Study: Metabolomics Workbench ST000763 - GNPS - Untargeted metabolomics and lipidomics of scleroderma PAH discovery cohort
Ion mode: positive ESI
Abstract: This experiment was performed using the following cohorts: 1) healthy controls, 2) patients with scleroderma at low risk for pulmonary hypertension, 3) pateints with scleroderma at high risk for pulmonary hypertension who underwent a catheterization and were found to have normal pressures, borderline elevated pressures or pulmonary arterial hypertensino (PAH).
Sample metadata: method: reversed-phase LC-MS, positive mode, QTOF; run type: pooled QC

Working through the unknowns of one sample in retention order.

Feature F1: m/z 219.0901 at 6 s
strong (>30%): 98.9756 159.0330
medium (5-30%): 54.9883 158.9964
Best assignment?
Likely metal adduct ion. (p = 0.71)

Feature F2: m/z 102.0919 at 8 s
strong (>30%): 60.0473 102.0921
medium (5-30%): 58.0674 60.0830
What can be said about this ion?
Ion formula probably C5H12NO+.

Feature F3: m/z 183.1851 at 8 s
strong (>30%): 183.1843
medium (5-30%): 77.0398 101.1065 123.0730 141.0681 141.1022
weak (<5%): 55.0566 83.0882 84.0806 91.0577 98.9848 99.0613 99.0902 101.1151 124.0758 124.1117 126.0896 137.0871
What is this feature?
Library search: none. Formula: undetermined. Losses from the precursor: C3H9N to 124.1117. Small ions: 101.1065 C5H13N2+, 84.0806 C5H10N+. Often a marker: 84.0806 (lysine or pipecolate immonium); isomers are possible.

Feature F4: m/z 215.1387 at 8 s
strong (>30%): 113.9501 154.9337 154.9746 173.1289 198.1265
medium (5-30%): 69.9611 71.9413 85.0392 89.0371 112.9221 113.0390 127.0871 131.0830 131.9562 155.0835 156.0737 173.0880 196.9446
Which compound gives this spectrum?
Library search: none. Formula: undetermined. Losses from the precursor: C2H2O to 173.1289. Small ions: 85.0392 C3H5N2O+.

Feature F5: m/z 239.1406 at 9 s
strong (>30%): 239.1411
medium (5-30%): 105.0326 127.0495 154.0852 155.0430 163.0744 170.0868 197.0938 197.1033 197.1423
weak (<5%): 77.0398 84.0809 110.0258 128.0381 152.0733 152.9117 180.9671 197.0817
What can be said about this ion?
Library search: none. Formula: undetermined. Losses from the precursor: C3H6 to 197.0938. Small ions: 84.0809 C5H10N+, 77.0398 C6H5+. Often a marker: 84.0809 (lysine or pipecolate immonium); isomers are possible.

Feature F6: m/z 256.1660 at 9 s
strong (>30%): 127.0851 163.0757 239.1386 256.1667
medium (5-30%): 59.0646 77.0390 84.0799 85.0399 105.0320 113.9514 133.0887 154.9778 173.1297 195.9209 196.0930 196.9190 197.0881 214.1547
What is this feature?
Ion formula probably C12H22N3O3+. (p = 0.87).
Peak formulas, by exact mass: 77.0390 C6H5+ (loss of C6H17N3O3); 84.0799 C5H10N+ (loss of C7H12N2O3); 85.0399 C3H5N2O+ (loss of C9H17NO2); 105.0320 C5H3N3+•; 163.0757 C10H11O2+ (loss of C2H11N3O); 173.1297 C8H17N2O2+ (loss of C4H5NO); 214.1547 C10H20N3O2+ (loss of C2H2O); 239.1386 C12H19N2O3+ (loss of NH3); 256.1667 precursor

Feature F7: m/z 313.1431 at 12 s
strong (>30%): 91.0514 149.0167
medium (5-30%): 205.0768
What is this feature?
Ion formula probably C19H21O4+. Some main peaks are unassigned, so the spectrum may be mixed.

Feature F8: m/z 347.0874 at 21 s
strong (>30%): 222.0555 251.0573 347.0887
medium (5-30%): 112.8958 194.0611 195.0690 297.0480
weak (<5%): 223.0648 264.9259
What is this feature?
Tentatively COC(=O)c1c(C)nc(CO)c(C(=O)O)c1-c1ccccc1[N+](=O)[O-] or a related isomer (C16H14N2O7, [M+H]+). Likely class: Benzene and substituted derivatives. (p = 0.52).
Candidates for C16H14N2O7 [M+H]+, with the chance of each: COC(=O)c1c(C)nc(CO)c(C(=O)O)c1-c1ccccc1[N+](=O)[O-]: 0.35; COC(=O)c1c(C)nc(CO)c(C(=O)O)c1-c1cccc([N+](=O)[O-])c1 (in silico): 0.04; something else: 0.61
Peak formulas, by exact mass: 194.0611 C13H8NO+ (loss of C3H7NO6); 222.0555 C14H8NO2+ (loss of C2H7NO5); 251.0573 C12H11O6+ (loss of C4H4N2O); 347.0887 precursor

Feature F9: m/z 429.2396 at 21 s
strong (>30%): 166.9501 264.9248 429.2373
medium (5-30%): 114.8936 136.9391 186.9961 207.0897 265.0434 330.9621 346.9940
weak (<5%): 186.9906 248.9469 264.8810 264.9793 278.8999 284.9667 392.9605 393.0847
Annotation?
Ion formula probably C25H29N6O+. A better scan would help confirm this.

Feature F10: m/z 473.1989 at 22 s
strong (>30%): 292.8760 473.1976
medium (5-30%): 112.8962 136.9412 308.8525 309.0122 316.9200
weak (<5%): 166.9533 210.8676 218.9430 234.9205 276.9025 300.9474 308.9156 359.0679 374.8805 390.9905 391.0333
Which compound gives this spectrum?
Ion formula probably C20H34NaO11+. This ion alone may not settle the call.

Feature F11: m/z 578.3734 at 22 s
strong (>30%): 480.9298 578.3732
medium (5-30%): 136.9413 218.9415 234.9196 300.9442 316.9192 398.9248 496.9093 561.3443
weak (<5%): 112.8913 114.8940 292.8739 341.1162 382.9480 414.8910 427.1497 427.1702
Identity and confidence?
Ion formula probably C25H56NO13+. This spectrum alone may not be enough to confirm it.

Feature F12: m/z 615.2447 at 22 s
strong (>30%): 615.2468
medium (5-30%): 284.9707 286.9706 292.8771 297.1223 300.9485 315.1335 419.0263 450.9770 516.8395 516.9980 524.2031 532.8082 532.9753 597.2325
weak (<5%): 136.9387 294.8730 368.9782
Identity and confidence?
Ion C33H35N4O8+, likely [M+H]+ of C33H34N4O8; structure open.

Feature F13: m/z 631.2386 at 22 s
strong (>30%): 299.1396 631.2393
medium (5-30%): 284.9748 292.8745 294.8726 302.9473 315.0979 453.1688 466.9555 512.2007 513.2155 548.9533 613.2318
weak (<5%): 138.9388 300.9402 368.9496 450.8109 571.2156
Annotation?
Ion formula probably C33H35N4O9+. (p = 0.65).
Peak formulas, by exact mass: 299.1396 C17H19N2O3+; 315.0979 C16H15N2O5+; 512.2007 C26H30N3O8+ (loss of C7H5NO); 571.2156 C31H31N4O7+ (loss of C2H4O2); 613.2318 C33H33N4O8+ (loss of H2O); 631.2393 precursor

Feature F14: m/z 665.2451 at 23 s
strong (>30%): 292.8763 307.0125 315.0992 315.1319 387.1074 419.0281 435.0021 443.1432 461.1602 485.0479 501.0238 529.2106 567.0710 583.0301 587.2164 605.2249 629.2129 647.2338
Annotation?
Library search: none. Candidate ion formulas, none certain: C33H37N4O11+, score 0.14; C36H38N2NaO9+, score 0.11. Losses from the precursor: H2O to 647.2338, C2H4O2 to 605.2249.

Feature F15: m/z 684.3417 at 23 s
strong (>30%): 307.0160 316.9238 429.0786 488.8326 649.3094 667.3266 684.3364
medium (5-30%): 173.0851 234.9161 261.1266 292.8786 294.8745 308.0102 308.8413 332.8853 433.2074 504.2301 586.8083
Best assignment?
The ion is C30H54NO16+. A better scan would help confirm this.

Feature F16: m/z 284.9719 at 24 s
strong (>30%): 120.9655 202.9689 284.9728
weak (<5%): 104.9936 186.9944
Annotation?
Likely inorganic or metal-containing ion. (p = 0.80)

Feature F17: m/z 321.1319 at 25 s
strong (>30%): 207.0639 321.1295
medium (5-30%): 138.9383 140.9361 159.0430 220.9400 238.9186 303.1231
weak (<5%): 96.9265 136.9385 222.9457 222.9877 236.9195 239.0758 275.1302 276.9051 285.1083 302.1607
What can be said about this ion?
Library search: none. Candidate ion formulas, none certain: C15H22NaO6+, score 0.28. Losses from the precursor: H2O to 303.1231.

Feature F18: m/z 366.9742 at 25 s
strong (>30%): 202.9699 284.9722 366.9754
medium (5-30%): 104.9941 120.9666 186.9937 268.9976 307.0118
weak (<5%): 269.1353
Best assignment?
Likely inorganic or metal-containing ion. (p = 0.80)

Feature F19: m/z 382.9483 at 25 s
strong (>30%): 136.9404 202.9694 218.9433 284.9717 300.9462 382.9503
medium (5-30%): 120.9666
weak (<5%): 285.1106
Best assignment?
Likely inorganic or metal-containing ion. (p = 0.80)

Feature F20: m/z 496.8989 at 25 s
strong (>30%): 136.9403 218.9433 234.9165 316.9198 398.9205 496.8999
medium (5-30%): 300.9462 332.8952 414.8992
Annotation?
Likely inorganic or metal-containing ion. (p = 0.80)

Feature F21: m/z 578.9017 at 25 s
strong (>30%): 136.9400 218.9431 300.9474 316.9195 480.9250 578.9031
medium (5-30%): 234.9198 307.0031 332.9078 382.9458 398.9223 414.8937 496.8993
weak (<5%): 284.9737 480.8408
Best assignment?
Likely inorganic or metal-containing ion. (p = 0.80)

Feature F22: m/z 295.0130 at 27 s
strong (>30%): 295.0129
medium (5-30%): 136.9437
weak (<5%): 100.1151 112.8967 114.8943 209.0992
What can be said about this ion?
Likely inorganic or metal-containing ion. A better scan would help confirm this. (p = 0.78)

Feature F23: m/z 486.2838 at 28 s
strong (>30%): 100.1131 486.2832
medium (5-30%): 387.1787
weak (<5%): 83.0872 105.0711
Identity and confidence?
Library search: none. Candidate ion formulas, none certain: C28H40NO6+, score 0.33; C21H45NO9P+, score 0.13. Small ions: 105.0711 C8H9+, 100.1131 C6H14N+.

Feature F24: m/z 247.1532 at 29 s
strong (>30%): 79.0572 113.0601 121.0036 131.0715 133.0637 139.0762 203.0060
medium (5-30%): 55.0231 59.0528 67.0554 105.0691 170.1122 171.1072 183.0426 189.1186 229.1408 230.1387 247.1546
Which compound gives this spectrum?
Ion C12H23O5+, likely [M+H]+ of C12H22O5; structure open.

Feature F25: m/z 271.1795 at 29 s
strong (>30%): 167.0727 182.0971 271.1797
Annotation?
Likely Doxylamine, CN(C)CCOC(C)(c1ccccc1)c1ccccn1 (C17H22N2O, [M+H]+). Likely class: Benzene and substituted derivatives. (p = 0.84).
Candidates for C17H22N2O [M+H]+, with the chance of each: Doxylamine, CN(C)CCOC(C)(c1ccccc1)c1ccccn1: 0.84; something else: 0.16
Peak formulas, by exact mass: 167.0727 C12H9N+•; 182.0971 C13H12N+ (loss of C4H11NO); 271.1797 precursor
